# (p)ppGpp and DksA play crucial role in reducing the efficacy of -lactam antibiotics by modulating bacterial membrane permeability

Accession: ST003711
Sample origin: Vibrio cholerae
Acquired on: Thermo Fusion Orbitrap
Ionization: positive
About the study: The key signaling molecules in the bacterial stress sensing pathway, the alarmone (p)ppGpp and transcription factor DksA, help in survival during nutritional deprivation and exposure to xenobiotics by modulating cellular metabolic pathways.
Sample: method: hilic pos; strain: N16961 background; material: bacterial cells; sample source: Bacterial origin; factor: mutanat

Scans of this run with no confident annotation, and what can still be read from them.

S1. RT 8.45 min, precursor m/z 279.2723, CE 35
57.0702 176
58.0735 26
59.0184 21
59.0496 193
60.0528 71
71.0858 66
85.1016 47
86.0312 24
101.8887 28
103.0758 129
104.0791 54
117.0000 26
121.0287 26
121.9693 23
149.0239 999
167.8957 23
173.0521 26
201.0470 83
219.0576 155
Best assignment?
The ion is C15H36NO3+. The selected precursor is its M+1 isotope peak. The spectrum may be mixed.

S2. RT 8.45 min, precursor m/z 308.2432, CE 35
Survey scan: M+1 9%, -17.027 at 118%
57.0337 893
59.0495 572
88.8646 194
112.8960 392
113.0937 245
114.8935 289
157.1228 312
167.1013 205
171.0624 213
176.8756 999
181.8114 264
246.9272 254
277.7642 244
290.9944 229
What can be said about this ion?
Ion formula probably C15H34NO5+. This ion alone may not settle the call. Much of the strong signal is not assigned to this ion.

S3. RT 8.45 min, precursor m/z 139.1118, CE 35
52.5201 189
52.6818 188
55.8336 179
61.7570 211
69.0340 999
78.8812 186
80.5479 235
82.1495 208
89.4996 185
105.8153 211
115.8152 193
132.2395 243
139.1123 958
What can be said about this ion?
The ion is C9H15O+. This scan alone may not settle the call. Much of the strong signal is not assigned to this ion.

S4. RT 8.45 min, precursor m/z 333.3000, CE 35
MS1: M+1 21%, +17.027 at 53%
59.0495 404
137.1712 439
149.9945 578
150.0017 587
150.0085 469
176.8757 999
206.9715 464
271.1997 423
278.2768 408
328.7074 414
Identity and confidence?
Ion formula probably C19H41O4+. This scan alone may not settle the call. Much of the strong signal is not assigned to this ion.

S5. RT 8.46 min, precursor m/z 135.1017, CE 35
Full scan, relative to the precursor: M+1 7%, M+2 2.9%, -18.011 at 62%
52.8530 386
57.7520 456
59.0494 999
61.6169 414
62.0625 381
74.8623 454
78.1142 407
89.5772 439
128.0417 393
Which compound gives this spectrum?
Likely formula C6H14O3 ([M+H]+, ion C6H15O3+). Much of the strong signal is not assigned to this ion.

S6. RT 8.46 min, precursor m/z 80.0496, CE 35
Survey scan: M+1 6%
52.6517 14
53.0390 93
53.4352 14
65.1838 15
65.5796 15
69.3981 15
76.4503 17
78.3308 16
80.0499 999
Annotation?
The ion is C5H6N+. This scan alone may not settle the call.

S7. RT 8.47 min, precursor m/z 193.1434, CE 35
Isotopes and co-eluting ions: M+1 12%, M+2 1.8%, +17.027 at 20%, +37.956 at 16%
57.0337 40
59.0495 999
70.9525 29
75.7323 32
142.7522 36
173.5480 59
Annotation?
The ion is C9H21O4+. (p = 0.98).
Candidates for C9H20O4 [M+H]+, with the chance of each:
  0.30 2-[2-(2-hydroxypropoxy)propoxy]propan-1-ol, CC(O)COC(C)COC(C)CO
  0.10 3-[3-(3-hydroxypropoxy)propoxy]propan-1-ol, OCCCOCCCOCCCO
  0.03 CC(CO)OCCCOCCCO (in silico)
  0.57 something else
Peaks:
  59.0495: C3H7O+

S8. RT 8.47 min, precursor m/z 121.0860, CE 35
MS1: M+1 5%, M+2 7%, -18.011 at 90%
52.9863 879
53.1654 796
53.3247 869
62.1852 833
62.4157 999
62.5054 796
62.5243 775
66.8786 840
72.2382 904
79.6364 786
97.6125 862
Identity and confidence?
The ion is C5H13O3+. This scan alone may not settle the call. Much of the strong signal is not assigned to this ion.

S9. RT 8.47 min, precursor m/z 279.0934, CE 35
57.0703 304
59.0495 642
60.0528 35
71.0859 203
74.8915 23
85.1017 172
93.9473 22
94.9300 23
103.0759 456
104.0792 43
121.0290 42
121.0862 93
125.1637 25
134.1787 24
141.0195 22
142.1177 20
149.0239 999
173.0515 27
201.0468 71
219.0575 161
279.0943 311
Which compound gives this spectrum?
Ion formula probably C18H16OP+. The spectrum may be mixed.

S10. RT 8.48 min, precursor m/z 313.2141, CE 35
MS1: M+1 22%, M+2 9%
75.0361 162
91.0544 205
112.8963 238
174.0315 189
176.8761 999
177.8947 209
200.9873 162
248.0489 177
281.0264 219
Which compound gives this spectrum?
The ion is C16H34KO3+. This ion alone may not settle the call. Much of the strong signal is not assigned to this ion.

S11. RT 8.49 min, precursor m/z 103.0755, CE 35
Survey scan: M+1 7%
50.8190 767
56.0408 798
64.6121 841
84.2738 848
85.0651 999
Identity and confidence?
The ion is C5H11O2+. This scan alone may not settle the call. Much of the strong signal is not assigned to this ion.

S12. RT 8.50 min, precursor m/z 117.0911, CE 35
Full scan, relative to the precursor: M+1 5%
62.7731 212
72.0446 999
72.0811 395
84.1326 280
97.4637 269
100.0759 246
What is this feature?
Likely formula C6H12O2 ([M+H]+, ion C6H13O2+). Much of the strong signal is not assigned to this ion.

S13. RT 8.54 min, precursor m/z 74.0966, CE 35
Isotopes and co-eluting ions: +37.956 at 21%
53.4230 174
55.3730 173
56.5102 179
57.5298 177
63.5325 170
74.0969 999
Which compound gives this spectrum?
The ion is C4H12N+. This scan alone may not settle the call.

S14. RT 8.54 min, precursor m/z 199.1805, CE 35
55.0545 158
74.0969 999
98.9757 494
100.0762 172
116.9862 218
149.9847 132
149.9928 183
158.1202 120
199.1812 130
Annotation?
Likely formula C11H22N2O ([M+H]+, ion C11H23N2O+). (p = 0.89) The spectrum may be mixed.
Candidates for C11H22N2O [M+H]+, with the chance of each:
  0.13 3-cyclohexyl-1,1-diethylurea, CCN(CC)C(=O)NC1CCCCC1
  0.87 something else
Peaks:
  55.0545: C4H7+
  74.0969: C4H12N+
  100.0762: C5H10NO+
  199.1812: precursor

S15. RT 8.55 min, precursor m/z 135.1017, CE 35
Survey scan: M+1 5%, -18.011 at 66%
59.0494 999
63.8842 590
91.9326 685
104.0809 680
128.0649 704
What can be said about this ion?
Likely formula C6H14O3 ([M+H]+, ion C6H15O3+). Much of the strong signal is not assigned to this ion.

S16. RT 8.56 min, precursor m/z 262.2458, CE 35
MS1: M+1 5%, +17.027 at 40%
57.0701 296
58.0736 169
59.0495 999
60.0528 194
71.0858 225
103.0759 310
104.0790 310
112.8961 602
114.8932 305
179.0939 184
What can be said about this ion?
Likely formula C15H32O3 ([M+H]+, ion C15H33O3+). The selected precursor is its M+1 isotope peak. (p = 0.90)

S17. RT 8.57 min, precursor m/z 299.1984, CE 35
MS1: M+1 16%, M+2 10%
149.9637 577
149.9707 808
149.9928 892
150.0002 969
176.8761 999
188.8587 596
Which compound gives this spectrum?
The ion is C15H32KO3+. This ion alone may not settle the call. Much of the strong signal is not assigned to this ion.

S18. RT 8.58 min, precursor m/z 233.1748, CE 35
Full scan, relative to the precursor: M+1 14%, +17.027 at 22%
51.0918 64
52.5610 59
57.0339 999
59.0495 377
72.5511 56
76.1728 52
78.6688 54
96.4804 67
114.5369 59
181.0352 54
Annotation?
Ion formula probably C12H25O4+. (p = 0.83).
Peaks:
  57.0339: C3H5O+
  59.0495: C3H7O+

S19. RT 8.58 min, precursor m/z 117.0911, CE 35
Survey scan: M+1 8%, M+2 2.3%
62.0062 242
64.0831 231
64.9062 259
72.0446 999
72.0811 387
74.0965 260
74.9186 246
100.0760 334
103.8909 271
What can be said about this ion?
Ion formula probably C6H13O2+. Much of the strong signal is not assigned to this ion.
